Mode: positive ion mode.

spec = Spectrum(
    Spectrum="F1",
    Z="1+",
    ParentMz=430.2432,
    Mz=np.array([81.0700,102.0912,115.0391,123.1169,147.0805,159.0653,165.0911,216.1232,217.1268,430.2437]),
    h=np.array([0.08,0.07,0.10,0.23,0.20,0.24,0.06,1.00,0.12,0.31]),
    ion=["C6H9+","C5H12NO+","C5H7O3+ from *C(=O)CCC(=O)OC","C9H15+","C10H11O+","C7H11O4+ from *CCOC(=O)CCC(=O)OC","C10H13O2+","C10H18NO4+","","C21H36NO8+ (precursor)"]
)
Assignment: [M+H]+ of C21H35NO8, probably COC(=O)CCC(=O)OCCN1C(C)(C)CC(OC(=O)CCC(=O)OC)CC1(C)C. Class: Carboxylic acids and derivatives. Confidence 0.77. Observed at 155 s.
Candidates for C21H35NO8 [M+H]+, with the chance of each: COC(=O)CCC(=O)OCCN1C(C)(C)CC(OC(=O)CCC(=O)OC)CC1(C)C (0.77) | something else (0.23)

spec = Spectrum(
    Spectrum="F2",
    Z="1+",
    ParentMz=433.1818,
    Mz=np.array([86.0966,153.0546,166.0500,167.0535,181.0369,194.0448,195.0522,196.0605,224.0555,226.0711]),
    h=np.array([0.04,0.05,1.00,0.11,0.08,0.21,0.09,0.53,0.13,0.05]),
    ion=["C5H12N+","C8H9O3+","C8H8NO3+","","","C9H8NO4+","","C9H10NO4+","C10H10NO5+","C10H12NO5+"]
)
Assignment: Ion C18H29N2O10+, likely [M+NH4]+ of C18H25NO10; structure open. Confidence 0.81. Observed at 146 s.

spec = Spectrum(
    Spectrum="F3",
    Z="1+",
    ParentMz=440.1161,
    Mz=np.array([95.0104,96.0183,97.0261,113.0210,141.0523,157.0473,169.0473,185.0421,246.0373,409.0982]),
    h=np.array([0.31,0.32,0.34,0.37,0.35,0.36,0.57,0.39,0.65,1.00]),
    ion=["C3H4NaO2+","","C3H6NaO2+","C3H6NaO3+","C5H10NaO3+","C5H10NaO4+","C6H10NaO4+","C6H10NaO5+","C10H9NNaO5+","C16H20NNaO10+•"]
)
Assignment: Ion C17H23NNaO11+, likely [M+Na]+ of C17H23NO11; structure open. Confidence 0.78. Observed at 143 s.
Candidates for C17H23NO11 [M+Na]+, with the chance of each: HDM2BOA-glucoside, COc1ccc2c(c1OC)OC(OC1OC(CO)C(O)C(O)C1O)C(=O)N2OC (0.44) | something else (0.56)

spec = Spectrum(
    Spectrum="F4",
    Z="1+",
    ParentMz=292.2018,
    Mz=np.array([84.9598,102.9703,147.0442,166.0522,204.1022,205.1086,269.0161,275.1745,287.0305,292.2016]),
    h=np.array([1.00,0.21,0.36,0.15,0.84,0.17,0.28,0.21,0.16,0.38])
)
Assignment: Ion formula C16H26N3O2+; adduct and structure open. A better scan would help confirm this. Observed at 152 s.

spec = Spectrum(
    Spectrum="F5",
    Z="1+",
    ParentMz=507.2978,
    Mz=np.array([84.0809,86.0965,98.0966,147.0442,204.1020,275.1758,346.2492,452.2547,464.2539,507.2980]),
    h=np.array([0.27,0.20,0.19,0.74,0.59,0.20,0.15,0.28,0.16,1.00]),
    ion=["C5H10N+","C5H12N+","C6H12N+","C9H7O2+","C12H14NO2+","C16H23N2O2+","C20H32N3O2+","C26H34N3O4+","C27H34N3O4+","C29H39N4O4+ (precursor)"]
)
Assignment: Ion C29H39N4O4+, likely [M+H]+ of C29H38N4O4; structure open. Confidence 0.88. Observed at 155 s.

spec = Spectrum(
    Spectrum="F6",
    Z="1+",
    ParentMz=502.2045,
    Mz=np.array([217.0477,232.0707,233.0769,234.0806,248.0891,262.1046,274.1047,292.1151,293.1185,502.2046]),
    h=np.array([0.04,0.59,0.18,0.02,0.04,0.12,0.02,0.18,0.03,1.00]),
    ion=["C10H10NaO4+","C11H13NaO4+•","","","C11H15NNaO4+","C12H17NNaO4+","","C13H19NNaO5+","","C24H33NNaO9+ (precursor)"]
)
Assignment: Ion C24H33NNaO9+, likely [M+Na]+ of C24H33NO9; structure open. Confidence 0.79. Observed at 146 s.
Candidates for C24H33NO9 [M+Na]+, with the chance of each: COc1cc(C(NCCO)C(CO)Oc2c(OC)cc(C=CCO)cc2OC)cc(OC)c1O (in silico) (0.20) | something else (0.80)

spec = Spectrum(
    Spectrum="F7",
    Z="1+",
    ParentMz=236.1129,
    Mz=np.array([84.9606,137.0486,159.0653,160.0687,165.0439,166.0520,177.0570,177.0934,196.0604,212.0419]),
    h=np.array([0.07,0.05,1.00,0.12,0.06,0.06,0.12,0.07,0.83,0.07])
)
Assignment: Tentative composition C9H18NO6+. This ion alone may not settle the call. Observed at 153 s.

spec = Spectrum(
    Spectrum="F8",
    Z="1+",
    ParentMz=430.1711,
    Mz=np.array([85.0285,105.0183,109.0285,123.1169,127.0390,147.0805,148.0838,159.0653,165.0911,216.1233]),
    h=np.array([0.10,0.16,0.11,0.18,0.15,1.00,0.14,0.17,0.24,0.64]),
    ion=["C4H5O2+","C3H5O4+","C6H5O2+","C9H15+","C6H7O3+","C10H11O+","","C7H11O4+","C10H13O2+","C10H18NO4+"]
)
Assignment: Tentative composition C19H28NO10+. Confidence 0.90. Observed at 154 s.

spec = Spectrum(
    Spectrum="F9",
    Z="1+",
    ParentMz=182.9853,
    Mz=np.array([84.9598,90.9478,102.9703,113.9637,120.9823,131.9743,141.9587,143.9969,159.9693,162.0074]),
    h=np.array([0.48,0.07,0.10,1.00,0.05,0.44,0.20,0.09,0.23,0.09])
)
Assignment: Likely inorganic or metal-containing ion. Confidence 0.80. Observed at 148 s.

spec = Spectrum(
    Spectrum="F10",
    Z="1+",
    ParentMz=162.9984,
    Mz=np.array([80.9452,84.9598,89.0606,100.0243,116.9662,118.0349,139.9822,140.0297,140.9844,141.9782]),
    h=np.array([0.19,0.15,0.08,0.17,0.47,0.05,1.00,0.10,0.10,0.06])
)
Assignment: Likely inorganic or metal-containing ion. Confidence 0.80. Observed at 149 s.

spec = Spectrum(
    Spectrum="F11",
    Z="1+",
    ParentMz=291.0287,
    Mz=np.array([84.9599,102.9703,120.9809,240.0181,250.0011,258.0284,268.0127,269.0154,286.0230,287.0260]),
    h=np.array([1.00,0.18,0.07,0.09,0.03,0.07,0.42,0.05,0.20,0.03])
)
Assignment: Reads as calcium adduct ion (CaC11H11N2O5+). Confidence 0.65. Observed at 154 s.

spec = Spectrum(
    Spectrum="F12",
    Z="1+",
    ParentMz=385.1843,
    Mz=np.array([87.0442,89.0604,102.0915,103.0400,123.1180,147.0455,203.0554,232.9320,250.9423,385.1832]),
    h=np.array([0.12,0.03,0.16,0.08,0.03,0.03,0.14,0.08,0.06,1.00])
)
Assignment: By mass alone: 102.0915 C5H12NO+, 89.0604 C4H9O2+, 87.0442 C4H7O2+. Often a marker: 89.0604 (polyethylene glycol unit); isomers are possible. Observed at 138 s.

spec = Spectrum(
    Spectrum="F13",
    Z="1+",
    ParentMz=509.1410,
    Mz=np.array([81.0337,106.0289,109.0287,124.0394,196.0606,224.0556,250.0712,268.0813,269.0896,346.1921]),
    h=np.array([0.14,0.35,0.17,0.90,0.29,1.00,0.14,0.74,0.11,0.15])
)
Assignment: By mass alone: 124.0394 C6H6NO2+, 109.0287 C6H5O2+, 81.0337 C5H5O+. Observed at 152 s.

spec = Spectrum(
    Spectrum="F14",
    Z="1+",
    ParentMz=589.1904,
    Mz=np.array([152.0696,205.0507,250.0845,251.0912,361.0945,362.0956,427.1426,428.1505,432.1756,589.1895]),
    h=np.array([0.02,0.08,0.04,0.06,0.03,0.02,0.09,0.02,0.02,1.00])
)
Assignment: Tentative composition C27H34NaO13+. Observed at 151 s.

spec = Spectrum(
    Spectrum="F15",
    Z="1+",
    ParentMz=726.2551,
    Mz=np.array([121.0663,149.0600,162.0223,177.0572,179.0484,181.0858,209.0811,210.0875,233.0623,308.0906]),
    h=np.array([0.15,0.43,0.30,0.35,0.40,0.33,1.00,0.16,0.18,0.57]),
    ion=["","C9H9O2+","C5H8NO3S+","","","C10H13O3+","C11H13O4+","C9H12N3O3+","","C10H18N3O6S+"]
)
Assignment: Tentative composition C32H44N3O14S+. Class: Carboxylic acids and derivatives. Confidence 0.84. Observed at 147 s.
Candidates for C32H43N3O14S [M+H]+, with the chance of each: COc1cc(C(SCC(NC(=O)CCC(N)C(=O)O)C(=O)NCC(=O)O)C(CO)Oc2c(OC)cc(C=CCO)cc2OC)cc(OC)c1O (in silico) (0.12) | something else (0.88)

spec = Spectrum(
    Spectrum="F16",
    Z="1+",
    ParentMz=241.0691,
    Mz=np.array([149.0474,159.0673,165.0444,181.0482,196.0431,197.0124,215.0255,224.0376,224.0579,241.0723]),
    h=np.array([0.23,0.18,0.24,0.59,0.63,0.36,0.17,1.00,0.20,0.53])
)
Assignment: Precursor loses C2H4O2 to 181.0482. Observed at 153 s.

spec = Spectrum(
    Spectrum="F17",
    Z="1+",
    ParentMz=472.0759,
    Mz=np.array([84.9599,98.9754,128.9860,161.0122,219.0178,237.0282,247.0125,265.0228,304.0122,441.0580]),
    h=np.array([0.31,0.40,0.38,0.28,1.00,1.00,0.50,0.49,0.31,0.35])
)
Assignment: Likely metal adduct ion. Confidence 0.78. Observed at 144 s.

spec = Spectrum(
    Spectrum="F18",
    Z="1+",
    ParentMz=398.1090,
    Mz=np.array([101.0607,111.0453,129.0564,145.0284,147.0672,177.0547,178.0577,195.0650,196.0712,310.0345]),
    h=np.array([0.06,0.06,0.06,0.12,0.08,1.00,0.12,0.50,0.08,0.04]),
    ion=["C5H9O2+","","","C9H5O2+","","C10H9O3+","","C10H11O4+","",""]
)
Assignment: Tentative composition C17H20NO10+. This ion alone may not settle the call. Confidence 0.56. Observed at 158 s.

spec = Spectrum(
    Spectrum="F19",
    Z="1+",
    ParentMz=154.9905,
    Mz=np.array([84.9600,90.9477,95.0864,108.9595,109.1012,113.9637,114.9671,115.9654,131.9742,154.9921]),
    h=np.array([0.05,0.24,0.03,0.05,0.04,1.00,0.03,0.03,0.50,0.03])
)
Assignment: Likely inorganic or metal-containing ion. Confidence 0.80. Observed at 150 s.

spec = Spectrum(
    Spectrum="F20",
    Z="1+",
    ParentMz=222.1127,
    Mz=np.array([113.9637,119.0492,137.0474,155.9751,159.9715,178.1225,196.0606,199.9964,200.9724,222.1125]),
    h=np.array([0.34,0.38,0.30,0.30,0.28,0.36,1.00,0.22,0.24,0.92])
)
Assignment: Tentative composition C12H16NO3+. A better scan would help confirm this. Much of the strong signal is not assigned to this ion. Observed at 139 s.

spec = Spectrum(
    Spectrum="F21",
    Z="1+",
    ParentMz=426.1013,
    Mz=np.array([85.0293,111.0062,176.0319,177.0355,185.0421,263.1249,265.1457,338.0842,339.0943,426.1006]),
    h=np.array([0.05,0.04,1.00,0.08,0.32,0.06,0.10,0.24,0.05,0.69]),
    ion=["C4H5O2+","C3H4NaO3+","C7H7NNaO3+","","C6H10NaO5+","C13H20NaO4+","","C13H17NNaO8+","","C16H21NNaO11+ (precursor)"]
)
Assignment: Ion C16H21NNaO11+, likely [M+Na]+ of C16H21NO11; structure open. Confidence 0.82. Observed at 154 s.

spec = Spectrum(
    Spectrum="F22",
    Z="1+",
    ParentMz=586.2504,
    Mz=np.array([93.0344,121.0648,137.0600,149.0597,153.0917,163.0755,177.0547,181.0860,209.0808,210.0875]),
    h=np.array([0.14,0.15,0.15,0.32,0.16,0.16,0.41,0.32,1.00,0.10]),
    ion=["C6H5O+","C8H9O+","C8H9O2+","C9H9O2+","C9H13O2+","C10H11O2+","C10H9O3+","C10H13O3+","C11H13O4+",""]
)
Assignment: [M+NH4]+ of C27H36O13; a weak lead is Citrusin B, COc1cc(C(O)C(CO)Oc2c(OC)cc(C=CCO)cc2OC)ccc1OC1OC(CO)C(O)C(O)C1O or something close to it. Confidence 0.52. Observed at 147 s.
Candidates for C27H36O13 [M+NH4]+, with the chance of each: Citrusin B, COc1cc(C(O)C(CO)Oc2c(OC)cc(C=CCO)cc2OC)ccc1OC1OC(CO)C(O)C(O)C1O (0.30) | Guaiacylglycerol beta-sinapyl ether 7-O-glucoside, COc1cc(C(OC2OC(CO)C(O)C(O)C2O)C(CO)Oc2c(OC)cc(C=CCO)cc2OC)ccc1O (0.11) | COc1cc(C(O)C(CO)Oc2c(OC)cc(C=CCOC3OC(CO)C(O)C(O)C3O)cc2OC)ccc1O (0.03) | something else (0.56)

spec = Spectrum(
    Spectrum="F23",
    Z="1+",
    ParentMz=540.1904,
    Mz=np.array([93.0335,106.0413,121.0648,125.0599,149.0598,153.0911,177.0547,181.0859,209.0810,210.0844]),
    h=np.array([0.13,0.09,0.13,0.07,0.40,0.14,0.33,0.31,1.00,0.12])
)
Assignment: By mass alone: 125.0599 C7H9O2+, 121.0648 C8H9O+, 93.0335 C6H5O+. Observed at 139 s.

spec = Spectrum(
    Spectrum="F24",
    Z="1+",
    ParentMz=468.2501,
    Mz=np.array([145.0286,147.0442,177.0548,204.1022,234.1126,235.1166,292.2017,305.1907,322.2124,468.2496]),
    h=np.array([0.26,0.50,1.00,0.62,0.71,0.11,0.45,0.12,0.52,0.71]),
    ion=["C9H5O2+","C9H7O2+","C10H9O3+","C12H14NO2+","C13H16NO3+","","C16H26N3O2+","C22H25O+","C17H28N3O3+","C26H34N3O5+ (precursor)"]
)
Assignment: [M+H]+ of C26H33N3O5; a weak lead is COc1cc(C=CC(=O)NCCCCN(CCCN)C(=O)C=Cc2ccc(O)cc2)ccc1O or something close to it. Confidence 0.53. Observed at 154 s.
Candidates for C26H33N3O5 [M+H]+, with the chance of each: COc1cc(C=CC(=O)NCCCCN(CCCN)C(=O)C=Cc2ccc(O)cc2)ccc1O (0.12) | COc1cc(C=CC(=O)NCCCCNCCCNC(=O)C=Cc2ccc(O)cc2)ccc1O (0.11) | COc1cc(C=CC(=O)N(CCCCN)CCCNC(=O)C=Cc2ccc(O)cc2)ccc1O (0.10) | COc1cc(C=CC(=O)NCCCNCCCCNC(=O)C=Cc2ccc(O)cc2)ccc1O (0.05) | something else (0.62)

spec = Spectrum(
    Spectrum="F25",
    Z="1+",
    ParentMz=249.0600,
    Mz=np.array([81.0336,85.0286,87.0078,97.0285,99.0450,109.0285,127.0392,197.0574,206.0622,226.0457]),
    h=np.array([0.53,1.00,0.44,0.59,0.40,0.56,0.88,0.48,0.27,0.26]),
    ion=["C5H5O+","C4H5O2+","C3H3O3+","C5H5O2+","C5H7O2+","C6H5O2+","C6H7O3+","","",""]
)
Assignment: Tentative composition C9H13O8+. Confidence 0.63. Observed at 150 s.
Candidates for C9H14O9 [M+H-H2O]+, with the chance of each: O=C(O)CC(=O)OCC1OC(O)C(O)C(O)C1O (0.13) | something else (0.87)

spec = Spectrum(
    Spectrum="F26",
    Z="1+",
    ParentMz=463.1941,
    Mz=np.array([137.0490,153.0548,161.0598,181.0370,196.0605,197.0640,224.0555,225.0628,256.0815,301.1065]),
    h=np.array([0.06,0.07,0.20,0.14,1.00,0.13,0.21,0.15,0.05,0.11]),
    ion=["","C8H9O3+","C10H9O2+","C8H7NO4+•","C9H10NO4+","","C10H10NO5+","C10H11NO5+•","C11H14NO6+","C17H17O5+"]
)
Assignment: Ion C19H31N2O11+, likely [M+NH4]+ of C19H27NO11; structure open. Confidence 0.72. Observed at 142 s.

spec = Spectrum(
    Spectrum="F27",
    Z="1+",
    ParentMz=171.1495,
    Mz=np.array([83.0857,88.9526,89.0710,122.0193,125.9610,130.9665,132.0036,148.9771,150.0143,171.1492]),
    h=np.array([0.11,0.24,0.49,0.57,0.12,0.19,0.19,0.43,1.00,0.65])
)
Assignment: Tentative composition C9H19N2O+. This ion alone may not settle the call. Much of the strong signal is not assigned to this ion. Observed at 148 s.

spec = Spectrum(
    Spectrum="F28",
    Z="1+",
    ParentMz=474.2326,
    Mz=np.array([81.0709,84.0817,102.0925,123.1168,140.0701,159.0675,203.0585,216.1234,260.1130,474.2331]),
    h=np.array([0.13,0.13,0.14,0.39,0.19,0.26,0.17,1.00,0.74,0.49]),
    ion=["C6H9+","C5H10N+","","C9H15+","C7H10NO2+","C10H9NO+•","C11H9NO3+•","C10H18NO4+","C11H18NO6+","C22H36NO10+ (precursor)"]
)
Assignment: Tentative composition C22H36NO10+. Confidence 0.70. Observed at 139 s.

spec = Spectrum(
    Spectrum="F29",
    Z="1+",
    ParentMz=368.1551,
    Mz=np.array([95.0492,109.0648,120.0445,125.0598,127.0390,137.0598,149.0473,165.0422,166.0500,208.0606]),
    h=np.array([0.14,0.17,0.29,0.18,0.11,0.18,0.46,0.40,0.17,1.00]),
    ion=["C6H7O+","C7H9O+","","C7H9O2+","C6H7O3+","C8H9O2+","","C8H7NO3+•","C8H8NO3+",""]
)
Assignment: Ion formula C14H26NO10+; adduct and structure open. A better scan would help confirm this. Confidence 0.93. Observed at 141 s.

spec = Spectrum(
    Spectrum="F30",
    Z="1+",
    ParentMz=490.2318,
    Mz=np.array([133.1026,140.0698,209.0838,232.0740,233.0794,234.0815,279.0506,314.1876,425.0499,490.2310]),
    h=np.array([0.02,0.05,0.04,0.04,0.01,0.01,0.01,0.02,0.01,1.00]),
    ion=["","C7H10NO2+","C14H11NO+•","C14H11NNaO+","","","C14H10NNaO4+•","","","C26H33N3NaO5+ (precursor)"]
)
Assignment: [M+Na]+ of C26H33N3O5; a weak lead is COc1cc(C=CC(=O)NCCCN(CCCCN)C(=O)C=Cc2ccc(O)cc2)ccc1O or something close to it. A better scan would help confirm this. Confidence 0.50. Observed at 154 s.
Candidates for C26H33N3O5 [M+Na]+, with the chance of each: COc1cc(C=CC(=O)N(CCCCN)CCCNC(=O)C=Cc2ccc(O)cc2)ccc1O (0.06) | COc1cc(C=CC(=O)N(CCCN)CCCCNC(=O)C=Cc2ccc(O)cc2)ccc1O (0.04) | COc1cc(C=CC(=O)N(CCCCNCCCN)C(=O)C=Cc2ccc(O)cc2)ccc1O (in silico) (0.03) | COc1cc(C=CC(=O)NCCCCN(CCCN)C(=O)C=Cc2ccc(O)cc2)ccc1O (0.03) | COc1cc(C=CC(=O)NCCCN(CCCCN)C(=O)C=Cc2ccc(O)cc2)ccc1O (0.03) | something else (0.81)

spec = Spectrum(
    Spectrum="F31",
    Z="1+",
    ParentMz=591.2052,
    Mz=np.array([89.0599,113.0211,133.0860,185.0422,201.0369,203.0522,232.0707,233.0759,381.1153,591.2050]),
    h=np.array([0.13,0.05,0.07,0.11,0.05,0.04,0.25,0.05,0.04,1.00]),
    ion=["C4H9O2+","C3H6NaO3+","C6H13O3+","C6H10NaO5+","C6H10NaO6+","C6H12NaO6+","C11H13NaO4+•","","C16H22NaO9+","C27H36NaO13+ (precursor)"]
)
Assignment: Ion C27H36NaO13+, likely [M+Na]+ of C27H36O13; structure open. Confidence 0.99. Observed at 146 s.
Candidates for C27H36O13 [M+Na]+, with the chance of each: Citrusin B, COc1cc(C(O)C(CO)Oc2c(OC)cc(C=CCO)cc2OC)ccc1OC1OC(CO)C(O)C(O)C1O (0.06) | COc1cc(C(O)C(COC2OC(CO)C(O)C(O)C2O)Oc2c(OC)cc(C=CCO)cc2OC)ccc1O (0.05) | Guaiacylglycerol beta-sinapyl ether 7-O-glucoside, COc1cc(C(OC2OC(CO)C(O)C(O)C2O)C(CO)Oc2c(OC)cc(C=CCO)cc2OC)ccc1O (0.05) | something else (0.84)

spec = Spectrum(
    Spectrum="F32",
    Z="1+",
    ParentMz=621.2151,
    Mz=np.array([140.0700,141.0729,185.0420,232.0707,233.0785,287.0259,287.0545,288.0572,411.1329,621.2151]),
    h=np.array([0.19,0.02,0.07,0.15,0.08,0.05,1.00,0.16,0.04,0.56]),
    ion=["","","C6H10NaO5+","C11H13NaO4+•","C11H14NaO4+","C7H11O12+","C15H11O6+","","","C28H38NaO14+ (precursor)"]
)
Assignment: Ion C28H38NaO14+, likely [M+Na]+ of C28H38O14; structure open. Confidence 0.98. Observed at 146 s.
Candidates for C28H38O14 [M+Na]+, with the chance of each: COc1cc(C(O)C(COC2OC(CO)C(O)C(O)C2O)Oc2c(OC)cc(CC=CO)cc2OC)cc(OC)c1O (0.10) | COc1cc(C(OC2OC(CO)C(O)C(O)C2O)C(CO)Oc2c(OC)cc(C=CCO)cc2OC)cc(OC)c1O (0.09) | COc1cc(C=CCO)cc(OC)c1OC(CO)C(O)c1cc(OC)c(OC2OC(CO)C(O)C(O)C2O)c(OC)c1 (0.04) | something else (0.77)

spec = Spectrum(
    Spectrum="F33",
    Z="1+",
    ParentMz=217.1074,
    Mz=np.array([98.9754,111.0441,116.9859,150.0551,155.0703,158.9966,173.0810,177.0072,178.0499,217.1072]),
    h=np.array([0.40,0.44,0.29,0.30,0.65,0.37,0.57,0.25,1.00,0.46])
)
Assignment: Ion formula C10H17O5+; adduct and structure open. This ion alone may not settle the call. Much of the strong signal is not assigned to this ion. Observed at 141 s.

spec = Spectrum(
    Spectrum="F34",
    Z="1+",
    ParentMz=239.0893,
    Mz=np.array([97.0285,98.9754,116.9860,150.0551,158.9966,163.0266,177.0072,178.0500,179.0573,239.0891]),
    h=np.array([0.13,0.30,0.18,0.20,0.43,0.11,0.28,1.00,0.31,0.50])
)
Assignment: Ion formula C10H16NaO5+; adduct and structure open. This ion alone may not settle the call. Much of the strong signal is not assigned to this ion. Observed at 141 s.

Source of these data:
Organism or sample type: Zea mays with Bacillus subtilis
Mass spectrometer: Q-Exactive
Preparation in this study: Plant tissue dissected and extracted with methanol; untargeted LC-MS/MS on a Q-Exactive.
Material: corn plant tissue
Treatment: Bacillus subtilis inoculation
Extract: methanol
Data set: Corn-Bacillus Interaction V
